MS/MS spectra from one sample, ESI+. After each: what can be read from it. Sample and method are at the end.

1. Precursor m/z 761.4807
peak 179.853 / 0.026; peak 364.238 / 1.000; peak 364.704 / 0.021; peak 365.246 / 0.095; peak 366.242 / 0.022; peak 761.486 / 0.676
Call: Tentative composition C41H70NaO11+. Another ion of the same compound would help confirm this. Elutes at 3.1 min.

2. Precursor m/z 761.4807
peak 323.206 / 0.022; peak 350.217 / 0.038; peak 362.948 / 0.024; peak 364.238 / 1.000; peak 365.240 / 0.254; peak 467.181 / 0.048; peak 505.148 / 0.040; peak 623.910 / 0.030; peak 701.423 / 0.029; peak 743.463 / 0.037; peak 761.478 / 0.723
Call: Tentative composition C41H70NaO11+. Another ion of the same compound would help confirm this. Elutes at 3.1 min.

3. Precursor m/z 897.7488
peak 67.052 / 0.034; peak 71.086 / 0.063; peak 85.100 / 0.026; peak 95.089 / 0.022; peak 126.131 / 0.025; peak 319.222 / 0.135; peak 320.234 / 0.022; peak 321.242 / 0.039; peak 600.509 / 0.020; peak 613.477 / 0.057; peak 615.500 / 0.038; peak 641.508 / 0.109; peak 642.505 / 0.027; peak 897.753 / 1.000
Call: Tentative composition C55H102NaO7+. This spectrum alone may not be enough to confirm it. Elutes at 3.2 min.

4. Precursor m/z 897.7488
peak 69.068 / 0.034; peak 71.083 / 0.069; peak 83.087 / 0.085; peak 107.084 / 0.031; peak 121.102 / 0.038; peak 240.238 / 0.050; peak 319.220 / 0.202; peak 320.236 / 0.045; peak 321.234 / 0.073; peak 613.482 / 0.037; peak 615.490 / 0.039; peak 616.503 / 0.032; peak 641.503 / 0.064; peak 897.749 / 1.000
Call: Small ions: 121.102 C9H13+, 69.068 C5H9+. Elutes at 3.2 min.

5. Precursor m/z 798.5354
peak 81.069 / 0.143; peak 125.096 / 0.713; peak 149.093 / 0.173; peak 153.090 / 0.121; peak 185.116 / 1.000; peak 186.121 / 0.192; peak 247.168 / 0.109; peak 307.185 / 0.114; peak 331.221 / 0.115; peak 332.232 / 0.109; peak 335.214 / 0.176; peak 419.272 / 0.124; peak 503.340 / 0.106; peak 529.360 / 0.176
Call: [M+NH4]+ of C43H72O12; a weak lead is COC(=O)C(C)C1OC(CC2CC(OC)C(C)C3(O2)OC(C)(C2CCC(C)(C4OC(C5OC(O)(COC(C)=O)C(C)CC5C)CC4C)O2)CC3C)CCC1C or something close to it. A better scan would help confirm this. Elutes at 3.2 min.
Structure candidates for C43H72O12 [M+NH4]+, most likely first: COC(=O)C(C)C1OC(CC2CC(OC)C(C)C3(O2)OC(C)(C2CCC(C)(C4OC(C5OC(O)(COC(C)=O)C(C)CC5C)CC4C)O2)CC3C)CCC1C (0.28); none of these (0.72)

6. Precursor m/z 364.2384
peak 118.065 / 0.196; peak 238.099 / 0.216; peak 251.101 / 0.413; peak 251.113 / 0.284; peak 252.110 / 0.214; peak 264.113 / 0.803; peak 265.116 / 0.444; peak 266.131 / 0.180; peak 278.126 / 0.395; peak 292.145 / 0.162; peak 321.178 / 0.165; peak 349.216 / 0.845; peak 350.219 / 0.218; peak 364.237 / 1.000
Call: The ion is C23H30N3O+. A better scan would help confirm this. Elutes at 3.2 min.

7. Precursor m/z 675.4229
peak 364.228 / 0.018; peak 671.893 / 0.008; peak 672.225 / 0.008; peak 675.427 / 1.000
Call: Tentative composition C40H60NaO7+. A better scan would help confirm this. Elutes at 3.2 min.

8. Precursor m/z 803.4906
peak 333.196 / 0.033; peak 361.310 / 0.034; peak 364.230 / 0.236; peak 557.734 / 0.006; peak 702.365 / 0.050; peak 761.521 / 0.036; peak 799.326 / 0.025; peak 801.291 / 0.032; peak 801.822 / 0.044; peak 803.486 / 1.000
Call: Tentative composition C43H72NaO12+. Another ion of the same compound would help confirm this. Elutes at 3.2 min.

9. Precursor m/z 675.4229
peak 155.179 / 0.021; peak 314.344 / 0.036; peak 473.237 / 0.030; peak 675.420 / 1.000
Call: Tentative composition C40H60NaO7+. A better scan would help confirm this. Elutes at 3.3 min.

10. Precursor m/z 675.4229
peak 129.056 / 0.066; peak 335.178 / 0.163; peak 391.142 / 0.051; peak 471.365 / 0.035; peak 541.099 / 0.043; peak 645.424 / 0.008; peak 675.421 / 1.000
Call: Likely formula C40H60O7 ([M+Na]+, ion C40H60NaO7+). A better scan would help confirm this. Elutes at 3.3 min.

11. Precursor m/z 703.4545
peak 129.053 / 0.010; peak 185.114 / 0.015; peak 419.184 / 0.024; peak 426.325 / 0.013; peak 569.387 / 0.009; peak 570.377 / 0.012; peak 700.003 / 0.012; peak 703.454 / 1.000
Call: Likely formula C42H64O7 ([M+Na]+, ion C42H64NaO7+). A better scan would help confirm this. Elutes at 3.3 min.
Structure candidates for C42H64O7 [M+Na]+, most likely first: CCCCCCCCCCCCCCCCCC(=O)OCC(O)C1OC(c2ccc(C)c(C)c2)OC2COC(c3ccc(C)c(C)c3)OC21 (0.35); none of these (0.65)

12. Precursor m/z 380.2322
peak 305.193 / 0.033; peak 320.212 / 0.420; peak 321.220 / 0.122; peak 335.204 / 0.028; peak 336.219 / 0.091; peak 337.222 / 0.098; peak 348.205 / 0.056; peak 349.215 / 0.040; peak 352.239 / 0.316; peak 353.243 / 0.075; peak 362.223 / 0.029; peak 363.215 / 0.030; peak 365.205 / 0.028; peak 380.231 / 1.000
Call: Mass differences fit CO to 352.239, CH4O to 348.205, C2H4O2 to 320.212. Likely formula C23H29N3O2 ([M+H]+, ion C23H30N3O2+). Elutes at 3.3 min.

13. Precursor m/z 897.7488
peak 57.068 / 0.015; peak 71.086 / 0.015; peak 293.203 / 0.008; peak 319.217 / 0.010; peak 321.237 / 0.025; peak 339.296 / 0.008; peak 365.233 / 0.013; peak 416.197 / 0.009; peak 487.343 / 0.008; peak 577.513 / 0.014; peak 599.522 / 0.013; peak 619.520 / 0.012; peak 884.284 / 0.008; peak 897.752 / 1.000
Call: Small ions: 71.086 C5H11+, 57.068 C4H9+. Elutes at 3.3 min.

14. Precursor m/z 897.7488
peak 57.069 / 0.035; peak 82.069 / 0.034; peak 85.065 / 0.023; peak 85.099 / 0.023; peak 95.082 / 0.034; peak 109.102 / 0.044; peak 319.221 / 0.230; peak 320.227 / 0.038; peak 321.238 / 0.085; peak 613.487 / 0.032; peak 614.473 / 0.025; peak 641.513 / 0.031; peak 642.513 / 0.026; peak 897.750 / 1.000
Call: Tentative composition C55H102NaO7+. This spectrum alone may not be enough to confirm it. Elutes at 3.3 min.

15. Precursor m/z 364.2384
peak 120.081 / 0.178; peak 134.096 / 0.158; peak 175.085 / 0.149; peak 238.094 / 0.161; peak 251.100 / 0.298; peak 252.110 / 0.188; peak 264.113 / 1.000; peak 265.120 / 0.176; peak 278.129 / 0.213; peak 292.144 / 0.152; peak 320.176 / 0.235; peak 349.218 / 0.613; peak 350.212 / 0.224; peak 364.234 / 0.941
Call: Tentative composition C23H30N3O+. Elutes at 3.4 min.

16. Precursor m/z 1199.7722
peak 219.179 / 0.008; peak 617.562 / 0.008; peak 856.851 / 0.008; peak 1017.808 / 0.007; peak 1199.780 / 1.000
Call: Tentative composition C73H108NaO12+. A better scan would help confirm this. Elutes at 3.4 min.

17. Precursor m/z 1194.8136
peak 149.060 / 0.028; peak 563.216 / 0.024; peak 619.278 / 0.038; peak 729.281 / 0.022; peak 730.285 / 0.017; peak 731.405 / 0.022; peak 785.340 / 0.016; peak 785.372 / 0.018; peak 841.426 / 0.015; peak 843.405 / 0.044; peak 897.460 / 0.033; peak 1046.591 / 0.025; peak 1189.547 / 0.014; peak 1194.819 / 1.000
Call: Tentative composition C73H112NO12+. Another ion of the same compound would help confirm this. Elutes at 3.4 min.

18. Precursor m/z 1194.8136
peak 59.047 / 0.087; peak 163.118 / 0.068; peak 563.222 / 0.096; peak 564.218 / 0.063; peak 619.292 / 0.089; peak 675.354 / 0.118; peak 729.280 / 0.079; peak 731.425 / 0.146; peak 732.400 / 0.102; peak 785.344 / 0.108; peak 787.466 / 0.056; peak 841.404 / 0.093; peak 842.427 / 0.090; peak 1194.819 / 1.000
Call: Tentative composition C73H112NO12+. Another ion of the same compound would help confirm this. Elutes at 3.4 min.

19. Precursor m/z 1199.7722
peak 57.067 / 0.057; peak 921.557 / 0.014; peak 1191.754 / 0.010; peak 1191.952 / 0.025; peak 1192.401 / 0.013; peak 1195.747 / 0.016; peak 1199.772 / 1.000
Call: The ion is C73H108NaO12+. A better scan would help confirm this. Elutes at 3.4 min.

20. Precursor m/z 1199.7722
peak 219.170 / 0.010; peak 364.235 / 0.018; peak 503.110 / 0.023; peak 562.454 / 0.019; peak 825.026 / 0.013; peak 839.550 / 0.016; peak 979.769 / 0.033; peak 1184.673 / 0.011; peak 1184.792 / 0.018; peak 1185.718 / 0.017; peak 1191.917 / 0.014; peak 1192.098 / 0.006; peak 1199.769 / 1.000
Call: Tentative composition C73H108NaO12+. A better scan would help confirm this. Elutes at 3.4 min.

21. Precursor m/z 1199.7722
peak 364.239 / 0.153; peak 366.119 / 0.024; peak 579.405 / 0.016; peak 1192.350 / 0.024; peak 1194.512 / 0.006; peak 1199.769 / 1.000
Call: Tentatively Antioxidant 1010, CC(C)(C)c1cc(CCC(=O)OCC(COC(=O)CCc2cc(C(C)(C)C)c(O)c(C(C)(C)C)c2)(COC(=O)CCc2cc(C(C)(C)C)c(O)c(C(C)(C)C)c2)COC(=O)CCc2cc(C(C)(C)C)c(O)c(C(C)(C)C)c2)cc(C(C)(C)C)c1O (C73H108O12, [M+Na]+). A better scan would help confirm this. Elutes at 3.4 min.
Structure candidates for C73H108O12 [M+Na]+, most likely first: Antioxidant 1010, CC(C)(C)c1cc(CCC(=O)OCC(COC(=O)CCc2cc(C(C)(C)C)c(O)c(C(C)(C)C)c2)(COC(=O)CCc2cc(C(C)(C)C)c(O)c(C(C)(C)C)c2)COC(=O)CCc2cc(C(C)(C)C)c(O)c(C(C)(C)C)c2)cc(C(C)(C)C)c1O (0.64); none of these (0.36)

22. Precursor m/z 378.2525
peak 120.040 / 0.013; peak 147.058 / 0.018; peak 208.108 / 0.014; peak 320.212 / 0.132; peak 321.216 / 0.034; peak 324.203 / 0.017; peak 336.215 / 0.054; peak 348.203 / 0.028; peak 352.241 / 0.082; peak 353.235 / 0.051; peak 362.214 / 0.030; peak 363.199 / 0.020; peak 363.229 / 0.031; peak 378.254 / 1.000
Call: Tentative composition C24H32N3O+. A better scan would help confirm this. Elutes at 3.4 min.

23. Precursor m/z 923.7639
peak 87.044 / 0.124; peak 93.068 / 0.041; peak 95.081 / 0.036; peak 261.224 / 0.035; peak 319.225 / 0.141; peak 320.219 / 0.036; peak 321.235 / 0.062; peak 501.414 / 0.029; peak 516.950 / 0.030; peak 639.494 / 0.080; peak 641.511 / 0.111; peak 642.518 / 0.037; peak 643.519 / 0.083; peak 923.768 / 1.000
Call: Small ions: 87.044 C4H7O2+. Elutes at 3.5 min.

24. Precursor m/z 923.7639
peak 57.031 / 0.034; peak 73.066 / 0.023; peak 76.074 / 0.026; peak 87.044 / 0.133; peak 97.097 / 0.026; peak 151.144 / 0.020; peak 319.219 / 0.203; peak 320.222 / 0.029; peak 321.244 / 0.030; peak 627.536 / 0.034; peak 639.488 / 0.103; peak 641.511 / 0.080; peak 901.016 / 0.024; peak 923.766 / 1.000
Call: Small ions: 87.044 C4H7O2+, 76.074 C3H10NO+, 73.066 C4H9O+. Elutes at 3.5 min.

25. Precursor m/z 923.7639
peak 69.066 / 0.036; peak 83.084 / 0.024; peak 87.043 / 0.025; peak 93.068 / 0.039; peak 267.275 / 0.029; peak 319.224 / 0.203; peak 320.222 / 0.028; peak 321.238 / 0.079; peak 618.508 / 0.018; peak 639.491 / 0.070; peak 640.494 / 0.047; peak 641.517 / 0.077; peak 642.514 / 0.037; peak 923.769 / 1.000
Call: Small ions: 87.043 C4H7O2+, 83.084 C6H11+. Elutes at 3.5 min.

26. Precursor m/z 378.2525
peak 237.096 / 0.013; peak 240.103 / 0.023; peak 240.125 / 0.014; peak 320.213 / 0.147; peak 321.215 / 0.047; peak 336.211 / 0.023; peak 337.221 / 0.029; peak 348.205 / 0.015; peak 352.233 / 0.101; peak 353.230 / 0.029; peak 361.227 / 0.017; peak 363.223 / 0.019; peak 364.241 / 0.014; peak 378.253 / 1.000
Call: Mass differences fit NH3 to 361.227. Tentative composition C24H32N3O+. A better scan would help confirm this. Elutes at 3.5 min.

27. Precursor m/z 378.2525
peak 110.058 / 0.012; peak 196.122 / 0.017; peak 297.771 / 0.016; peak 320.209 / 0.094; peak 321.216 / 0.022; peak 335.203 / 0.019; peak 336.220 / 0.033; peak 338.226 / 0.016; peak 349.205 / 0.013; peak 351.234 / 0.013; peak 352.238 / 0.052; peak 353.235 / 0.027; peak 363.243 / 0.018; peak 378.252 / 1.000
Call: Tentative composition C24H32N3O+. A better scan would help confirm this. Elutes at 3.5 min.
Structure candidates for C24H31N3O [M+H]+, most likely first: CCCCCCC1CCCC2=NC(=Cc3[nH]c(-c4ccc[nH]4)cc3OC)C=C21 (0.11); none of these (0.89)

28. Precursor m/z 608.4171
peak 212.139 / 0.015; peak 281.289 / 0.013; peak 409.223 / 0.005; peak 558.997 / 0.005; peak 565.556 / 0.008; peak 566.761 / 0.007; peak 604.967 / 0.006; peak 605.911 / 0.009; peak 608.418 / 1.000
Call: Tentative composition C36H60NNaO3P+. Another ion of the same compound would help confirm this. Elutes at 3.6 min.

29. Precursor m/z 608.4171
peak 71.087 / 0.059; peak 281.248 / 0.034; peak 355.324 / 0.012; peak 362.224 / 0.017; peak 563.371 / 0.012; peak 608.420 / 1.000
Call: Tentative composition C36H60NNaO3P+. Another ion of the same compound would help confirm this. Elutes at 3.6 min.

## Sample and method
Sample origin: Antarctic bacteria
Instrument: Agilent QTOF
Preparation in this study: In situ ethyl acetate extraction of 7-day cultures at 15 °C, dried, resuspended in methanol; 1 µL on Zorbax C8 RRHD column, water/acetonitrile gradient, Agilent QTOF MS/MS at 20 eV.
Medium: CGA
Treatment: sodium nitroprusside (SNP)
Project: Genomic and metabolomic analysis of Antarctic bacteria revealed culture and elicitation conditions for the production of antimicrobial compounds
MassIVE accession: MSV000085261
